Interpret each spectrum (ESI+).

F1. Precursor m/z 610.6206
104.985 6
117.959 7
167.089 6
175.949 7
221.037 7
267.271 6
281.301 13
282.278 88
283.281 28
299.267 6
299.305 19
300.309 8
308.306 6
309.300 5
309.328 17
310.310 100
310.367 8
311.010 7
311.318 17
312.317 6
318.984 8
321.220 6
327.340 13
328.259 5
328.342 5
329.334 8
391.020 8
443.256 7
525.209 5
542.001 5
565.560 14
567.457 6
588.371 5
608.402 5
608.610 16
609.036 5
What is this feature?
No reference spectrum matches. Formula candidates: C38H80N3O2+, score 0.11. Precursor loses C2H7N to 565.560. Retention time: 11.5 min.

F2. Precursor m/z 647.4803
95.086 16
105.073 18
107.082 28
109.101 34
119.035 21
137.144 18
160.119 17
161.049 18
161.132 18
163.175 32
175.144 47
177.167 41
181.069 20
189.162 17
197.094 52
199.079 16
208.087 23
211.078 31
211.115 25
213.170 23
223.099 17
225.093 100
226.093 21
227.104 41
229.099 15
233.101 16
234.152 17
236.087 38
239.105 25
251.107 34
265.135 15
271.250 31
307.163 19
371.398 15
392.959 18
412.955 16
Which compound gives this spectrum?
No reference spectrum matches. No confident formula. Small ions: 109.101 C8H13+, 95.086 C7H11+. Retention time: 10.4 min.

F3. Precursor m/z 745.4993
135.971 7
151.147 8
162.901 10
176.990 10
194.058 9
195.003 100 C3H9NaO6P+
219.069 10
256.083 6
317.158 7
375.051 11
382.228 8
447.245 6 C20H41NaO7P+
462.187 11
482.375 11
551.457 10
551.494 18
552.535 6
573.506 6 C34H69O6+
576.379 10
577.329 10
577.482 14
591.285 9
615.389 7
633.448 6
662.412 10
663.070 10
675.013 10
679.407 8
683.535 8
710.163 13
741.150 6
741.368 7
742.503 27
743.457 12
743.524 50
743.569 17
Annotation?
Tentative composition C38H75NaO10P+. Retention time: 10.7 min.

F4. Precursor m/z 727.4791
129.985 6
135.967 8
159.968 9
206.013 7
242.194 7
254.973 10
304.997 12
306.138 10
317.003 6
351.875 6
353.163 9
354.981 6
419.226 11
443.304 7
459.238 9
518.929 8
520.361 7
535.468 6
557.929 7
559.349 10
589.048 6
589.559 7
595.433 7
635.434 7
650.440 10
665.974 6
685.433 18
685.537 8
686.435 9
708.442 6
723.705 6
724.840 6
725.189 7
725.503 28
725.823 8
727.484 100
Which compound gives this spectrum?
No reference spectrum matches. No confident formula. Precursor loses C3H6 to 685.433, C5H8O4 to 595.433. Retention time: 11.6 min.

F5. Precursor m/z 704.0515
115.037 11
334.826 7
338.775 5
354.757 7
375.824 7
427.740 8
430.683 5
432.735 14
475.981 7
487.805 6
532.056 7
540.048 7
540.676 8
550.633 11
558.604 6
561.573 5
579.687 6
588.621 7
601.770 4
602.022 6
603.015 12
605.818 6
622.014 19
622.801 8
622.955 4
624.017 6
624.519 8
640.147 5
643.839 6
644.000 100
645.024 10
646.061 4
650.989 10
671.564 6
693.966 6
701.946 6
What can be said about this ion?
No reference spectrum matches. Formula candidates: C18H21F3N3O23+, score 0.99. Top candidate: [M+H]+ of C18H20F3N3O23. Retention time: 12.8 min.

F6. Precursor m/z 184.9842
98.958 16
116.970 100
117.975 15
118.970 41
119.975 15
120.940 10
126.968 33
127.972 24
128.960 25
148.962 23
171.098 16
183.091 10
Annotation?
Likely inorganic or metal-containing ion. Retention time: 10.6 min.

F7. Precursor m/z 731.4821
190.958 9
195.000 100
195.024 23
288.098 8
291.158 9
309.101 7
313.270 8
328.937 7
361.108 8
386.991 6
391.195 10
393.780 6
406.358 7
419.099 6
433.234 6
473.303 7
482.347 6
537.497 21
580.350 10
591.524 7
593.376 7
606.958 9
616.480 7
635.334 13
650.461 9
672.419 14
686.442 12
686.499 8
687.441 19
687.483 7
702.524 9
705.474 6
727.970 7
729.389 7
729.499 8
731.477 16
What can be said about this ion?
Tentative composition C37H73NaO10P+. Retention time: 10.6 min.

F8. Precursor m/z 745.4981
95.085 12 C7H11+
123.113 7
158.966 9
177.161 8
195.002 100 C3H9NaO6P+
197.005 7
204.977 8
208.126 10
302.198 10
413.261 11
438.189 9
447.246 12 C20H41NaO7P+
453.213 7
501.263 7
511.144 6
522.276 8
530.934 8
547.543 12
551.523 15
552.500 11
562.017 6
574.486 10
611.305 7
614.481 10
659.276 6
660.974 9
691.485 6
700.690 6
703.490 15
709.381 23
709.454 8
710.384 7
741.515 10
741.682 12
743.607 9
745.502 31 precursor
Which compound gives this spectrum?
Tentative composition C38H75NaO10P+. Retention time: 11.7 min.

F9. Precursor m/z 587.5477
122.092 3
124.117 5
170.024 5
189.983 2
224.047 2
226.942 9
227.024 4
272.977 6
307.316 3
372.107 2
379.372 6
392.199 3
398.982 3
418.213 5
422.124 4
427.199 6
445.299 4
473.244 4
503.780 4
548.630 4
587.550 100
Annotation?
The ion is C36H72N2NaO2+. This ion alone may not settle the call. Retention time: 11.4 min.

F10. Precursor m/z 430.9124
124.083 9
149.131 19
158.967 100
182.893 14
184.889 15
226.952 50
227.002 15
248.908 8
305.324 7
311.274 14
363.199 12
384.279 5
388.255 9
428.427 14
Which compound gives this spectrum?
Likely inorganic or metal-containing ion. A better scan would help confirm this. Retention time: 12.2 min.

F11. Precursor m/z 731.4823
119.953 11
123.120 10
167.999 7
185.968 12
195.004 100
196.010 10
206.023 15
245.093 14
285.091 10
327.019 13
419.190 8
433.229 19 C19H39NaO7P+
433.312 15 C23H45O7+
448.955 9
457.277 11
492.964 8
493.027 10
537.481 29
538.467 12
542.997 8
559.469 7
560.469 8
622.390 9
662.394 7
663.005 9
671.521 7
673.541 10
687.435 6
687.526 16
705.314 11
711.631 8
727.451 12
727.955 14
728.974 22
729.510 10
729.728 7
What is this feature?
Tentative composition C37H73NaO10P+. Retention time: 11.3 min.

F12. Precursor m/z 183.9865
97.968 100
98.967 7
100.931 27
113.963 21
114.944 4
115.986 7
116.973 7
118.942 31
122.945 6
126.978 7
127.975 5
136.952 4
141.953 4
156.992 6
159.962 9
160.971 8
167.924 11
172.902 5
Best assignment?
Likely inorganic or metal-containing ion. Retention time: 12.9 min.

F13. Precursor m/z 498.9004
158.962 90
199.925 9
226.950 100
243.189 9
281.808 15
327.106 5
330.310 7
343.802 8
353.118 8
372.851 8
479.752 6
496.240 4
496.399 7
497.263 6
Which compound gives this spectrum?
Likely inorganic or metal-containing ion. A better scan would help confirm this. Retention time: 12.2 min.

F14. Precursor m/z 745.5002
95.077 6
97.103 4
121.099 4
134.034 4
137.132 5 C10H17+
176.991 14 C3H7NaO5P+
177.991 3
195.004 100
196.000 5
197.004 7
207.210 3
300.225 4
309.183 4
311.280 3
327.296 4
383.025 3
413.789 3
419.228 3
420.216 5
461.233 3
474.157 4
501.254 4 C23H43NaO8P+
550.390 5
551.506 29 C35H67O4+
552.506 8
553.524 4
574.463 6
599.526 5 C36H71O6+
605.708 4
654.804 4
727.505 4
741.492 8
742.497 4
743.517 6
743.582 4
745.496 11 precursor
What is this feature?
Tentative composition C38H75NaO10P+. Retention time: 12.2 min.

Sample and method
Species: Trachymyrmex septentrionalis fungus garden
Mass spectrometer: maXis
Material: fungus garden
Latitude and longitude as deposited: 34.58 N, 78.45 W
Method: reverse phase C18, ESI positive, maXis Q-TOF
Extract: dichloromethane-methanol 2:1
Project: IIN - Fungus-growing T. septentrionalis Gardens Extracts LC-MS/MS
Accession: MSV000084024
